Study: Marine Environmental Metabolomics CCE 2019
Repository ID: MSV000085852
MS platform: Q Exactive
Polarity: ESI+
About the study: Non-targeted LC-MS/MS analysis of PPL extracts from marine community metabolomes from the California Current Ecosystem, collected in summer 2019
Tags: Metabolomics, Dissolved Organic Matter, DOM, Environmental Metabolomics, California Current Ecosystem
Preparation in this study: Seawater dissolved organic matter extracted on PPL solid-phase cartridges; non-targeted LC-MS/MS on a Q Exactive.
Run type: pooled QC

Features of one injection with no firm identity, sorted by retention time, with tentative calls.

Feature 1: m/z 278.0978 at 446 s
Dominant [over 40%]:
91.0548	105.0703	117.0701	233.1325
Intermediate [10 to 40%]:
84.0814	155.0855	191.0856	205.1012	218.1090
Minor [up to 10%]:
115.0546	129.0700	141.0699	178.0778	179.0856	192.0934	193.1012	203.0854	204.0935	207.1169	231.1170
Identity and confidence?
Low-mass fragments fit 129.0700 C10H9+, 117.0701 C9H9+, 105.0703 C8H9+, 91.0548 C7H7+, 84.0814 C5H10N+. No formula scored well. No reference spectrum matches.

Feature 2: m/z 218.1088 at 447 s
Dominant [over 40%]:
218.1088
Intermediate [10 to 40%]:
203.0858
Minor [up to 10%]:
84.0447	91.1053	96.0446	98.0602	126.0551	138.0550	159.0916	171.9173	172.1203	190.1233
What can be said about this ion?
No formula scored well. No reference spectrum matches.

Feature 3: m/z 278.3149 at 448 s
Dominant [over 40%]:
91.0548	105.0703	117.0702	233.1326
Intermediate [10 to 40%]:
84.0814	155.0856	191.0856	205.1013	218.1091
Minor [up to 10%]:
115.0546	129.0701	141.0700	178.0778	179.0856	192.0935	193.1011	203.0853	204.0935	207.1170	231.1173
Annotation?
No formula scored well. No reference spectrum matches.

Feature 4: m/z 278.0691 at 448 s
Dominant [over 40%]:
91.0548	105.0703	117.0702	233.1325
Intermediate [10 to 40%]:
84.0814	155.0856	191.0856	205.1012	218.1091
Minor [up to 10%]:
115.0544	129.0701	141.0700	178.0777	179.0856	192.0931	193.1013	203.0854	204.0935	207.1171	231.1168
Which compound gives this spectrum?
Low-mass fragments fit 129.0701 C10H9+, 117.0702 C9H9+, 105.0703 C8H9+, 91.0548 C7H7+, 84.0814 C5H10N+. No formula scored well. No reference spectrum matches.

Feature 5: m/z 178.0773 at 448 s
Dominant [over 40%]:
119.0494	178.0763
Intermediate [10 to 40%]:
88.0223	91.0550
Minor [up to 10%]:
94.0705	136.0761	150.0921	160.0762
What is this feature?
No formula scored well. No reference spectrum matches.

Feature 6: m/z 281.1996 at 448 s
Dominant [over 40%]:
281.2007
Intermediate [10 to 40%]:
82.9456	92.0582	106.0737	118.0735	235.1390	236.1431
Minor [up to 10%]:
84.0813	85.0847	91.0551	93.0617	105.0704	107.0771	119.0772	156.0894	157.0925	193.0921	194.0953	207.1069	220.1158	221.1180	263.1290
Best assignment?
Neutral losses: C2H7N to 236.1431. Low-mass fragments fit 105.0704 C8H9+, 91.0551 C7H7+, 84.0813 C5H10N+. No formula scored well. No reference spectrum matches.

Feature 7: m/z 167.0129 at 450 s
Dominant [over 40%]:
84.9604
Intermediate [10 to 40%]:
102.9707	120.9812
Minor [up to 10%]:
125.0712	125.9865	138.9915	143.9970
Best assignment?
Likely inorganic or metal-containing ion. (p = 0.80)

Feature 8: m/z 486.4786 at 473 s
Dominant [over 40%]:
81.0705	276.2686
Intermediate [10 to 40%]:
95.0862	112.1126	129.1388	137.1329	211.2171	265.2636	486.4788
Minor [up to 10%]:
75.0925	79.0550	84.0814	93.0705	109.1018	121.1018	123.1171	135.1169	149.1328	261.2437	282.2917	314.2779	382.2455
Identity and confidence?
Ion C32H60N3+, likely [M+H]+ of C32H59N3; structure open. (p = 0.79).
Peak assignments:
  486.4788: C32H60N3+ precursor
  276.2686: C19H34N+
  265.2636: C17H33N2+
  211.2171: C13H27N2+
  137.1329: C10H17+
  129.1388: C7H17N2+
  121.1018: C9H13+
  112.1126: C7H14N+
  95.0862: C7H11+
  84.0814: C5H10N+
  81.0705: C6H9+
  79.0550: C6H7+
  75.0925: C3H11N2+
Chance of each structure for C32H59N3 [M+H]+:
  CC(C)=CCCC(C)=CCCC(C)=CCNCCCCNCCCNCC=C(C)CCC=C(C)C (in silico) (0.07)
  CC(C)=CCCC(C)=CCCC(C)=CCNCCCCN(CC=C(C)CCC=C(C)C)CCCN (in silico) (0.03)
  not listed (0.90)

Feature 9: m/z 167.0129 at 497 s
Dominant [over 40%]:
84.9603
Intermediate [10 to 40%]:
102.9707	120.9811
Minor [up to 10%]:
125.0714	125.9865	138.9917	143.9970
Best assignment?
Likely inorganic or metal-containing ion. (p = 0.80)

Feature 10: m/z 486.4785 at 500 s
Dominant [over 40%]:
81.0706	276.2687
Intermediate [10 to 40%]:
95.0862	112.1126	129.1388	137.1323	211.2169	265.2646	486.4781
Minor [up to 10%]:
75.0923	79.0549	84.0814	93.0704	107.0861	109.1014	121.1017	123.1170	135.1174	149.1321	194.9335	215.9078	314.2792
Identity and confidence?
Ion C32H60N3+, likely [M+H]+ of C32H59N3; structure open. (p = 0.79).
Peak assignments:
  486.4781: C32H60N3+ precursor
  276.2687: C19H34N+
  265.2646: C17H33N2+
  211.2169: C13H27N2+
  137.1323: C10H17+
  129.1388: C7H17N2+
  121.1017: C9H13+
  112.1126: C7H14N+
  95.0862: C7H11+
  84.0814: C5H10N+
  81.0706: C6H9+
  79.0549: C6H7+
  75.0923: C3H11N2+
Chance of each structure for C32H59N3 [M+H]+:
  CC(C)=CCCC(C)=CCCC(C)=CCNCCCCNCCCNCC=C(C)CCC=C(C)C (in silico) (0.07)
  CC(C)=CCCC(C)=CCCC(C)=CCNCCCCN(CC=C(C)CCC=C(C)C)CCCN (in silico) (0.03)
  not listed (0.90)

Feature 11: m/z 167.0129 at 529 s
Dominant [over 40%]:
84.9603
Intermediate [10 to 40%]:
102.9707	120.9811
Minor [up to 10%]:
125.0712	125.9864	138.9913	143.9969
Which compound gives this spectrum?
Likely inorganic or metal-containing ion. (p = 0.80)

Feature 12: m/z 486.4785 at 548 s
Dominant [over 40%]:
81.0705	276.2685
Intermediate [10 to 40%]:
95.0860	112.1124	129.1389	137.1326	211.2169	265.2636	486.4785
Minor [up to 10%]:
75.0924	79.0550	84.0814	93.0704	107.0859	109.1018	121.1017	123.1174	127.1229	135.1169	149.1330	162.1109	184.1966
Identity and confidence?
Ion C32H60N3+, likely [M+H]+ of C32H59N3; structure open. (p = 0.79).
Peak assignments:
  486.4785: C32H60N3+ precursor
  276.2685: C19H34N+
  265.2636: C17H33N2+
  211.2169: C13H27N2+
  137.1326: C10H17+
  129.1389: C7H17N2+
  121.1017: C9H13+
  112.1124: C7H14N+
  109.1018: C8H13+
  107.0859: C8H11+
  95.0860: C7H11+
  84.0814: C5H10N+
  81.0705: C6H9+
  79.0550: C6H7+
  75.0924: C3H11N2+
Chance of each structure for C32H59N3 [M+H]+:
  CC(C)=CCCC(C)=CCCC(C)=CCNCCCCNCCCNCC=C(C)CCC=C(C)C (in silico) (0.07)
  CC(C)=CCCC(C)=CCCC(C)=CCNCCCCN(CC=C(C)CCC=C(C)C)CCCN (in silico) (0.03)
  not listed (0.90)

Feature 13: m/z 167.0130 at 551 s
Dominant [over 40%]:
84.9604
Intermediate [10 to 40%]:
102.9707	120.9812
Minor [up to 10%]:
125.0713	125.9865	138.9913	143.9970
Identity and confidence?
Likely inorganic or metal-containing ion. (p = 0.80)

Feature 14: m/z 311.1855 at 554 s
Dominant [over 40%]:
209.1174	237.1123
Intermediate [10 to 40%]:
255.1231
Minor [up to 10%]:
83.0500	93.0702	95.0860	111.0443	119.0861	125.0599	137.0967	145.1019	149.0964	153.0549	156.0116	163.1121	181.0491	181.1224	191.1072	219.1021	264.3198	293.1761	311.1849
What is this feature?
Ion C17H27O5+, likely [M+H]+ of C17H26O5; structure open. (p = 0.83).
Peak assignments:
  311.1849: C17H27O5+ precursor
  293.1761: C17H25O4+ (H2O lost)
  255.1231: C13H19O5+ (C4H8 lost)
  237.1123: C13H17O4+ (C4H10O lost)
  209.1174: C12H17O3+
  191.1072: C12H15O2+
  153.0549: C8H9O3+
  111.0443: C6H7O2+

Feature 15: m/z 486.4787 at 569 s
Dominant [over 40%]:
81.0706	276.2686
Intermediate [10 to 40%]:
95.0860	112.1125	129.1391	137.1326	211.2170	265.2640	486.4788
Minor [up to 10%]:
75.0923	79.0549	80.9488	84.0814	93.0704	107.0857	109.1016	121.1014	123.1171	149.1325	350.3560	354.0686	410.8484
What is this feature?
Ion C32H60N3+, likely [M+H]+ of C32H59N3; structure open. (p = 0.79).
Peak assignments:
  486.4788: C32H60N3+ precursor
  276.2686: C19H34N+
  265.2640: C17H33N2+
  211.2170: C13H27N2+
  149.1325: C11H17+
  137.1326: C10H17+
  129.1391: C7H17N2+
  121.1014: C9H13+
  112.1125: C7H14N+
  95.0860: C7H11+
  93.0704: C7H9+
  84.0814: C5H10N+
  81.0706: C6H9+
  79.0549: C6H7+
  75.0923: C3H11N2+
Chance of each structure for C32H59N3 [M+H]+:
  CC(C)=CCCC(C)=CCCC(C)=CCNCCCCNCCCNCC=C(C)CCC=C(C)C (in silico) (0.07)
  CC(C)=CCCC(C)=CCCC(C)=CCNCCCCN(CC=C(C)CCC=C(C)C)CCCN (in silico) (0.03)
  not listed (0.90)

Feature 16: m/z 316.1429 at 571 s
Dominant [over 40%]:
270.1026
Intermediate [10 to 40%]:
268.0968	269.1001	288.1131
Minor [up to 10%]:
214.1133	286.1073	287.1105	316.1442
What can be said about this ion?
Neutral losses: C2H4 to 288.1131, C2H6O to 270.1026. No formula scored well. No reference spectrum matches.

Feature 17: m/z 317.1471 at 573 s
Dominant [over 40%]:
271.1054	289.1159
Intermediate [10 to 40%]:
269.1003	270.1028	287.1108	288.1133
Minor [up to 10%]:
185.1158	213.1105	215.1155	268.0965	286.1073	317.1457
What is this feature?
Neutral losses: C2H4 to 289.1159, C2H6O to 271.1054. No formula scored well. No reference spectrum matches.

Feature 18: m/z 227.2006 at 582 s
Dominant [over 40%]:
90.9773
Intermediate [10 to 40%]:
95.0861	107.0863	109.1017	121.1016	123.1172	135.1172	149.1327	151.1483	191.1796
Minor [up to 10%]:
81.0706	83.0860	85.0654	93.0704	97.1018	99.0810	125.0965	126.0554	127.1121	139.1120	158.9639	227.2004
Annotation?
Ion C14H27O2+, likely [M+H]+ of C14H26O2; structure open. (p = 0.94).
Peak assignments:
  227.2004: C14H27O2+ precursor
  191.1796: C14H23+ (2 H2O lost)
  151.1483: C11H19+ (C3H8O2 lost)
  149.1327: C11H17+ (C3H10O2 lost)
  123.1172: C9H15+
  121.1016: C9H13+
  109.1017: C8H13+
  107.0863: C8H11+
  99.0810: C6H11O+
  95.0861: C7H11+
  93.0704: C7H9+
  85.0654: C5H9O+
  83.0860: C6H11+
  81.0706: C6H9+

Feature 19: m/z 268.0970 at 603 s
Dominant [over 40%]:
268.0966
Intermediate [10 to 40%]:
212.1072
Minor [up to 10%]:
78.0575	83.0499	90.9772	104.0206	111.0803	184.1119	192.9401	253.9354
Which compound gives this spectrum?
The ion is C16H14NO3+. (p = 0.97).
Peak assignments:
  268.0966: C16H14NO3+ precursor
  212.1072: C14H14NO+ (C2O2 lost)
  184.1119: C13H14N+ (C3O3 lost)
  83.0499: C5H7O+
Chance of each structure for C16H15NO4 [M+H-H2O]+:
  Coumarin 343, O=C(O)c1cc2cc3c4c(c2oc1=O)CCCN4CCC3 (0.30)
  not listed (0.70)

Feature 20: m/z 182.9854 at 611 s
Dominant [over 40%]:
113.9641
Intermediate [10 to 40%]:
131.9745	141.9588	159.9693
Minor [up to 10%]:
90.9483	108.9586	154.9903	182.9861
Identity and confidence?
Likely inorganic or metal-containing ion. (p = 0.80)

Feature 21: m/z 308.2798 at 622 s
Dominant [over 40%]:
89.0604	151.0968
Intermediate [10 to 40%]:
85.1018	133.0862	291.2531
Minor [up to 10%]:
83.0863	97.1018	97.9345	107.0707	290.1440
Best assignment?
[M+NH4]+ of C16H34O4; a weak lead is 2-[2-(2-decoxyethoxy)ethoxy]ethanol, CCCCCCCCCCOCCOCCOCCO or something close to it. (p = 0.56).
Peak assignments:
  291.2531: C16H35O4+ (NH3 lost)
  151.0968: C6H15O4+
  107.0707: C4H11O3+
  85.1018: C6H13+
Chance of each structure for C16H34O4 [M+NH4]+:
  2-[2-(2-decoxyethoxy)ethoxy]ethanol, CCCCCCCCCCOCCOCCOCCO (0.56)
  2-[2-[2-(8-methylnonoxy)ethoxy]ethoxy]ethanol, CC(C)CCCCCCCOCCOCCOCCO (0.11)
  not listed (0.33)

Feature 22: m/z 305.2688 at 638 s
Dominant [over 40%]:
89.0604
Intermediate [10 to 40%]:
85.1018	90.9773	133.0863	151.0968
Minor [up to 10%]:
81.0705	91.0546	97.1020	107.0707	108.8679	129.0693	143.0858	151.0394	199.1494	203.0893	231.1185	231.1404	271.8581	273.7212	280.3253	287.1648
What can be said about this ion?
[M+H]+ of C17H36O4; a weak lead is 2-[2-(2-undecoxyethoxy)ethoxy]ethanol, CCCCCCCCCCCOCCOCCOCCO or something close to it. (p = 0.52).
Peak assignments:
  151.0968: C6H15O4+
  107.0707: C4H11O3+
  85.1018: C6H13+
Chance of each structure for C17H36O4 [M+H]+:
  2-[2-(2-undecoxyethoxy)ethoxy]ethanol, CCCCCCCCCCCOCCOCCOCCO (0.44)
  2-[2-[2-(8-methyldecoxy)ethoxy]ethoxy]ethanol, CCC(C)CCCCCCCOCCOCCOCCO (0.04)
  2-[2-[2-(2-methyldecoxy)ethoxy]ethoxy]ethanol, CCCCCCCCC(C)COCCOCCOCCO (0.03)
  not listed (0.49)
